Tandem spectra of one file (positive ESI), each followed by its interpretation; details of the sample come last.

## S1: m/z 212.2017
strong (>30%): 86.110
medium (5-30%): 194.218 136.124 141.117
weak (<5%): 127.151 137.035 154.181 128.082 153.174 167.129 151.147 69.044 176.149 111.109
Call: Tentative composition C13H26NO+. RT = 1552 s

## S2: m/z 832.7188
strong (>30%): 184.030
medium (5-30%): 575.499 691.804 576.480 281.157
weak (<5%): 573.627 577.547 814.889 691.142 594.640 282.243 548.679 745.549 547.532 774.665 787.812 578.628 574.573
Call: Tentative composition C48H99NO7P+. This scan alone may not settle the call. RT = 1554 s

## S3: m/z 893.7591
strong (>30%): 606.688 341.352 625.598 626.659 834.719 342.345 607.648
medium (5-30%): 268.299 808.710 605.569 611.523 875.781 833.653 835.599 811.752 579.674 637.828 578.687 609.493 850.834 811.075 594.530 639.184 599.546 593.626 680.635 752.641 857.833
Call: Tentative composition C53H101N2O8+. Another ion of the same compound would help confirm this. RT = 1555 s

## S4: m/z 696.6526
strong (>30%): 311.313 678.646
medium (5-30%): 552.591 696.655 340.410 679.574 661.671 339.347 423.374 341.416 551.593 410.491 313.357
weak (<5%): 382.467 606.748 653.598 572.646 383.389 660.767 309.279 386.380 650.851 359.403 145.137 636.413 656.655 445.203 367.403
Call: Tentative composition C43H86NO5+. Much of the strong signal is not assigned to this ion. RT = 1557 s

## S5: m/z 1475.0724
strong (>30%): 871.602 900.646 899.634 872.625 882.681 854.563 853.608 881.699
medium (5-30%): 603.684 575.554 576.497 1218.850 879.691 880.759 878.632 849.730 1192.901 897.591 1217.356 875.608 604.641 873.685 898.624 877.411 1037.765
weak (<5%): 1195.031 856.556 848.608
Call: Tentative composition C81H154NO17P2+. This scan alone may not settle the call. Much of the strong signal is not assigned to this ion. RT = 1557 s

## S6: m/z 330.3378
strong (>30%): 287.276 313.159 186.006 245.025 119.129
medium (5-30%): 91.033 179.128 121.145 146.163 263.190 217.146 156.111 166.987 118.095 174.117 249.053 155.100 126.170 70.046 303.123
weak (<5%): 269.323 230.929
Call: Tentative composition C20H44NO2+. Much of the strong signal is not assigned to this ion. RT = 1558 s

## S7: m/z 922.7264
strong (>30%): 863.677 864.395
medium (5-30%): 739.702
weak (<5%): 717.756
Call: Probably PC 44:1, C52H102NO8P, as [M+Na]+. Another ion of the same compound would help confirm this. RT = 1559 s

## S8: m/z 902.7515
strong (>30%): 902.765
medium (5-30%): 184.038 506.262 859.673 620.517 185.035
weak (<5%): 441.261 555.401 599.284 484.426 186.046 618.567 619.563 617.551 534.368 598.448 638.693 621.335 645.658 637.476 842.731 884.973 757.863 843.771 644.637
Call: Tentative composition C52H103NO8P+. The selected precursor is its M+2 isotope peak. RT = 1559 s

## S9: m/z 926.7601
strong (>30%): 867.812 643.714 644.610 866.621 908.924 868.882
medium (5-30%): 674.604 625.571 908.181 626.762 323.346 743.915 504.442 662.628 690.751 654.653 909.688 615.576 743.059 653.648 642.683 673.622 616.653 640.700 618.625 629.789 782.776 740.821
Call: Tentative composition C54H105NO8P+. Another ion of the same compound would help confirm this. RT = 1562 s

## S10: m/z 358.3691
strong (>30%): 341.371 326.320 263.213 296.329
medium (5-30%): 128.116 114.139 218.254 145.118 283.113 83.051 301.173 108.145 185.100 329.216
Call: Tentative composition C22H48NO2+. RT = 1563 s

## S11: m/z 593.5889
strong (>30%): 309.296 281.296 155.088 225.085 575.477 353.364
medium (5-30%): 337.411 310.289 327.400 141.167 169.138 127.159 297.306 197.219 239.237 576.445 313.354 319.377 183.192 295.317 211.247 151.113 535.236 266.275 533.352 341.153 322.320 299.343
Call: Tentative composition C39H77O3+. Another ion of the same compound would help confirm this. Much of the strong signal is not assigned to this ion. RT = 1564 s

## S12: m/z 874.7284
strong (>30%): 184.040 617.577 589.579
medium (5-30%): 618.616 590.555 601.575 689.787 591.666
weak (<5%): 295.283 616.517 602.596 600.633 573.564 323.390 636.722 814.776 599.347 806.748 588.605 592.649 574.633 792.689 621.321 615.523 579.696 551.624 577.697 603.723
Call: Tentative composition C50H101NO8P+. This scan alone may not settle the call. RT = 1566 s.
Peak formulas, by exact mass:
  m/z 617.577 C40H75NO3+•
  m/z 590.555 C38H72NO3+
  m/z 184.040 C11H6NO2+

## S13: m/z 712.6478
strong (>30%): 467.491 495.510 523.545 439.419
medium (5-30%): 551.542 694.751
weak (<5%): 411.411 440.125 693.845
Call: Tentative composition C43H86NO6+. RT = 1568 s

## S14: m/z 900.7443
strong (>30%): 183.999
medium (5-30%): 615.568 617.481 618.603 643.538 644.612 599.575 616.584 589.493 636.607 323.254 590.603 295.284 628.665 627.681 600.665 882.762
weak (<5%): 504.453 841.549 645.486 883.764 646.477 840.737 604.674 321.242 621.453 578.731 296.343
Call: Ion formula C52H103NO8P+; adduct and structure open. This scan alone may not settle the call. RT = 1570 s

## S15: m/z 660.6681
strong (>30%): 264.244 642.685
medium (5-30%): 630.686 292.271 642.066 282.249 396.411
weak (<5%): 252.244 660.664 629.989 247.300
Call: Ion formula C44H86NO2+; adduct and structure open. This scan alone may not settle the call. Much of the strong signal is not assigned to this ion. RT = 1573 s

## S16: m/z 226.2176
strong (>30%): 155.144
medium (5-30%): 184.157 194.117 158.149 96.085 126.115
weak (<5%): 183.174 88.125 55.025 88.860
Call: Tentative composition C14H28NO+. RT = 1576 s.
Peak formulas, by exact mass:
  m/z 155.144 C10H19O+ (C4H9N lost)

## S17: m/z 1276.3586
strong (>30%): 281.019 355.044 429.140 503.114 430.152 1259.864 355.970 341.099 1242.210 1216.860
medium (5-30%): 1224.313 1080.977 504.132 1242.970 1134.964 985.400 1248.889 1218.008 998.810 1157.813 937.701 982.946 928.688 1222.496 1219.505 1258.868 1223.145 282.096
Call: Reads as siloxane background ion. This scan alone may not settle the call. RT = 1581 s

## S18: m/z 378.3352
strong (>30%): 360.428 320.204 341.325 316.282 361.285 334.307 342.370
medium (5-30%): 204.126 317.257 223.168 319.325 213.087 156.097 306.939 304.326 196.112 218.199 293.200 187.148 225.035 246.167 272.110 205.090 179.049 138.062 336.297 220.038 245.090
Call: Ion formula C22H45NNaO2+; adduct and structure open. Another ion of the same compound would help confirm this. Much of the strong signal is not assigned to this ion. RT = 1587 s

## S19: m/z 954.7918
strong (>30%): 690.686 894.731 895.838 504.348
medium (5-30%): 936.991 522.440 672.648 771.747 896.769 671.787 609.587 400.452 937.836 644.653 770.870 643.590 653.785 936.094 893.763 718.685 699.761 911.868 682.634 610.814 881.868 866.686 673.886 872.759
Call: Tentative composition C56H109NO8P+. Another ion of the same compound would help confirm this. RT = 1591 s

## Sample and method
Sample origin: Homo sapiens
Instrument: LTQ Orbitrap Velos
Material: cells
Time: 48 h
Strain: HEK293T
Treatment: viral protein orf6 plasmid
Title: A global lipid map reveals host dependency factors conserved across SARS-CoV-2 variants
